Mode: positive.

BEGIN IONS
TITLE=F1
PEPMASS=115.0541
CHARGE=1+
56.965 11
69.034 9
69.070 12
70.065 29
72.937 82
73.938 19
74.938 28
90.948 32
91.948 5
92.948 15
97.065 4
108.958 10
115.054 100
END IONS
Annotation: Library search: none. No formula scored well. tR 3.4 min.

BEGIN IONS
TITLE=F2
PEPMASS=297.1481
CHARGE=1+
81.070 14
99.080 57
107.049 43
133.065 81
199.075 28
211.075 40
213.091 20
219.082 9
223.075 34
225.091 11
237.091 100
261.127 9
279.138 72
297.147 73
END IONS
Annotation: Probably not a sample metabolite as such: calcium adduct ion, CaC16H26ONa+. Estimated probability 0.53. tR 3.4 min.

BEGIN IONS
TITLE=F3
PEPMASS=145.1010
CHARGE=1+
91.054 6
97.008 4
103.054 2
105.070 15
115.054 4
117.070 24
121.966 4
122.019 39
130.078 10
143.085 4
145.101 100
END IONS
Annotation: Ion formula C11H13+; adduct and structure open. Estimated probability 1.00. tR 3.4 min.
Possible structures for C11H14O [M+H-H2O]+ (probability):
  4-methyl-1,2,3,4-tetrahydronaphthalen-1-ol, CC1CCC(O)c2ccccc21 0.04
  1-methyl-3,4-dihydro-2H-naphthalen-1-ol, CC1(O)CCCc2ccccc21 0.04
  2,2-dimethyl-1,3-dihydroinden-1-ol, CC1(C)Cc2ccccc2C1O 0.03
  not listed 0.89
Peak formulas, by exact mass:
  91.054 C7H7+
  103.054 C8H7+
  105.070 C8H9+
  115.054 C9H7+
  117.070 C9H9+
  130.078 C10H10+•
  145.101 C11H13+ (precursor)

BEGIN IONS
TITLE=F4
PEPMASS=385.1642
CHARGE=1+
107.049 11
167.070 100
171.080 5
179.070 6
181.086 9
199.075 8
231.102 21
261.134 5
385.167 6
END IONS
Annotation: C22H25O6+; most likely C22H24O6 as [M+H]+. No structure assigned. Estimated probability 0.75. tR 3.4 min.
Peak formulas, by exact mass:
  107.049 C7H7O+
  167.070 C9H11O3+
  171.080 C12H11O+
  179.070 C10H11O3+
  181.086 C10H13O3+
  199.075 C13H11O2+
  231.102 C14H15O3+
  385.167 C22H25O6+ (precursor)

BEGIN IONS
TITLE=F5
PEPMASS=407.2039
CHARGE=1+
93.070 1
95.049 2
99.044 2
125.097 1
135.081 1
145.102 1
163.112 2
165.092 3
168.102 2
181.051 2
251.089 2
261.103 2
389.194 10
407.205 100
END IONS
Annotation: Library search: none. No formula scored well. Losses from the precursor: H2O to 389.194. Small ions: 165.092 C10H13O2+, 163.112 C11H15O+, 145.102 C11H13+, 135.081 C9H11O+, 99.044 C5H7O2+, 95.049 C6H7O+, 93.070 C7H9+. tR 3.4 min.

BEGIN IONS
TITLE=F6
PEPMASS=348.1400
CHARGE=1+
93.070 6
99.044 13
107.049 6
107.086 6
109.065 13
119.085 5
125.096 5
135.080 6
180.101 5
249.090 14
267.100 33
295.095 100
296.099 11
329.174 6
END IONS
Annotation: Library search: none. No formula scored well. Small ions: 135.080 C9H11O+, 125.096 C8H13O+, 119.085 C9H11+, 109.065 C7H9O+, 107.086 C8H11+, 107.049 C7H7O+, 99.044 C5H7O2+, 93.070 C7H9+. tR 3.4 min.

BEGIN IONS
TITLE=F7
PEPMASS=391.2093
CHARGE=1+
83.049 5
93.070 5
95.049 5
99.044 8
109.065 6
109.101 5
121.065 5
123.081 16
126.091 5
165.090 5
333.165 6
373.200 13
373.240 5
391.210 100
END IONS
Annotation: Ion formula probably C20H32NaO6+. A better scan would help confirm this. Estimated probability 0.89. tR 3.4 min.
Peak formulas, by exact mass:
  83.049 C5H7O+
  93.070 C7H9+
  95.049 C6H7O+
  99.044 C5H7O2+
  109.065 C7H9O+
  109.101 C8H13+
  121.065 C8H9O+
  123.081 C8H11O+
  165.090 C10H13O2+
  373.200 C20H30NaO5+
  391.210 C20H32NaO6+ (precursor)

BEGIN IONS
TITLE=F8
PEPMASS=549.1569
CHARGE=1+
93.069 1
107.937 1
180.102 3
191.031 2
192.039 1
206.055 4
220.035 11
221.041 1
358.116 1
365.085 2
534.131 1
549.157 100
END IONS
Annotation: Ion formula probably C24H30NaO13+. Estimated probability 0.77. tR 3.4 min.
Possible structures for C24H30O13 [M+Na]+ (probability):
  COc1cc(C(=O)OCC2OC(Oc3cc(OC)c(OC)c(OC)c3)C(O)C(O)C2O)cc(OC)c1O 0.06
  COc1cc(C(=O)OCC2CC(O)C(O)C(Oc3cc(OC)c(OC)c(OC)c3)O2)c(O)c(OC)c1O (in silico) 0.05
  not listed 0.89
Peak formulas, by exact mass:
  93.069 C7H9+
  191.031 C8H8NaO4+
  192.039 C8H9NaO4+•
  206.055 C9H11NaO4+•
  220.035 C9H9NaO5+•
  221.041 C9H10NaO5+
  365.085 C15H18NaO9+
  549.157 C24H30NaO13+ (precursor)

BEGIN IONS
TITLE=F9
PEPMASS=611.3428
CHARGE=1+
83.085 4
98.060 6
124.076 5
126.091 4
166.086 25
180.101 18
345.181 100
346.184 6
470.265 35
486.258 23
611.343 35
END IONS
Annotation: C33H47N4O7+; most likely C33H46N4O7 as [M+H]+. No structure assigned. Class: Tetrapyrroles and derivatives. Estimated probability 0.88. tR 3.4 min.
Possible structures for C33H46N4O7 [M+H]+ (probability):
  CCC1C(C=C2NC(Cc3[nH]c(CC4NC(=O)C(C(C)O)=C4C)c(C)c3CCC(=O)O)=C(CCC(=O)O)C2C)NC(=O)C1C 0.09
  CCC1C(CC2=NC(Cc3[nH]c(CC4NC(=O)C(CCO)=C4C)c(C)c3CCC(=O)O)C(CCC(=O)O)=C2C)NC(=O)C1C (in silico) 0.07
  CCC1=C(C)C(Cc2[nH]c(Cc3[nH]c(CC4NC(=O)C(C)C4CCO)c(C)c3CCC(=O)O)c(CCC(=O)O)c2C)NC1=O (in silico) 0.04
  not listed 0.80
Peak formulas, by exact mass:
  83.085 C6H11+
  98.060 C5H8NO+
  124.076 C7H10NO+
  126.091 C7H12NO+
  166.086 C9H12NO2+
  180.101 C10H14NO2+
  345.181 C19H25N2O4+
  470.265 C26H36N3O5+
  486.258 C26H36N3O6+
  611.343 C33H47N4O7+ (precursor)

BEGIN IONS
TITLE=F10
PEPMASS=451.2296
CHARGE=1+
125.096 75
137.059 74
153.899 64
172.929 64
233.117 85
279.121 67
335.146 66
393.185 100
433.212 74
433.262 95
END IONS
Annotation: Ion formula probably C22H36NaO8+. tR 3.4 min.

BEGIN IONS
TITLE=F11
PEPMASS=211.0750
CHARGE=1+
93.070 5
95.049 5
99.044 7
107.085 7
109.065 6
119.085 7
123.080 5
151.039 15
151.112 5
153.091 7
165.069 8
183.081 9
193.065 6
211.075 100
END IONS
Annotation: Ion formula probably C14H11O2+. tR 3.5 min.

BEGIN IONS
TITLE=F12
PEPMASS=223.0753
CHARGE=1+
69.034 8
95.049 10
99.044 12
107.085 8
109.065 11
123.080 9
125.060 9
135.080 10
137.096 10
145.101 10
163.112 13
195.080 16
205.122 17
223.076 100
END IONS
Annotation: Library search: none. No formula scored well. Losses from the precursor: CO to 195.080. Small ions: 145.101 C11H13+, 99.044 C5H7O2+, 69.034 C4H5O+. tR 3.5 min.

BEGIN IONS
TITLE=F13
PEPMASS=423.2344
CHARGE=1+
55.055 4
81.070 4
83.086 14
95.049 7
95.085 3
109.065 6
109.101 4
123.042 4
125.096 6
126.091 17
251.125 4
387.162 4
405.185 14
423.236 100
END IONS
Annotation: Ion formula probably C21H36NaO7+. The call may need more than this one scan. Estimated probability 0.65. tR 3.5 min.
Peak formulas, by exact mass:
  55.055 C4H7+
  81.070 C6H9+
  83.086 C6H11+
  95.049 C6H7O+
  95.085 C7H11+
  109.065 C7H9O+
  109.101 C8H13+
  123.042 C5H8NaO2+
  125.096 C8H13O+
  251.125 C12H20NaO4+
  423.236 C21H36NaO7+ (precursor)

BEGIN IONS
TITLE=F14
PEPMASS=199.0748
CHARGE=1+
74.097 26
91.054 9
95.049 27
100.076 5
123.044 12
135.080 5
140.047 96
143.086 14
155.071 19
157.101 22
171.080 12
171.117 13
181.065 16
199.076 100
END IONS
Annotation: Ion formula probably C13H11O2+. The call may need more than this one scan. tR 3.5 min.

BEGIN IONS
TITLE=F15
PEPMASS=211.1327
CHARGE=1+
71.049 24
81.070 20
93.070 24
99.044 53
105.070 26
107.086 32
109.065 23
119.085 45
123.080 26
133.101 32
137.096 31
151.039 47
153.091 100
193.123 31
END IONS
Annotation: C12H19O3+; most likely C12H18O3 as [M+H]+. No structure assigned. Estimated probability 0.87. tR 3.5 min.
Peak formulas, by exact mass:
  71.049 C4H7O+
  81.070 C6H9+
  93.070 C7H9+
  99.044 C5H7O2+
  105.070 C8H9+
  107.086 C8H11+
  109.065 C7H9O+
  119.085 C9H11+
  123.080 C8H11O+
  133.101 C10H13+
  137.096 C9H13O+
  153.091 C9H13O2+
  193.123 C12H17O2+

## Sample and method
Species: Homo sapiens
Instrument: Q Exactive
Sample: extract: ethanol-water (9:1); time: visit 2; method: C18 reverse phase, positive mode, Q Exactive; treatment: sleep restriction/sleep loss; material: stool
Title: ONR Primary - Stool
